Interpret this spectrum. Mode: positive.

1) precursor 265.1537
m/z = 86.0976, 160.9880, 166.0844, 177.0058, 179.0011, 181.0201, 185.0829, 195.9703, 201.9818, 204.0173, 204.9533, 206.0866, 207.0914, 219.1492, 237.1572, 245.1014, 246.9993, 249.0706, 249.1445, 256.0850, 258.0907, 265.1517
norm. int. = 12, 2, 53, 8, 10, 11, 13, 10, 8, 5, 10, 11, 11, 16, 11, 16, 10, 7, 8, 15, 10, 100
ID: Neutral losses: CO to 237.1572, CH2O2 to 219.1492. By mass alone: 86.0976 C5H12N+. Possible markers: 86.0976 (leucine or isoleucine immonium). Elutes at 2.2 min.

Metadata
Sample origin: Homo sapiens
Acquired on: maXis
Clinical group: healthy
Material: facial skin swab
Method: C18 reverse phase, ESI positive, maXis
Extract: ethanol-water 1:1
Study: Shiseido skin samples
Keywords: skin, beauty products
Repository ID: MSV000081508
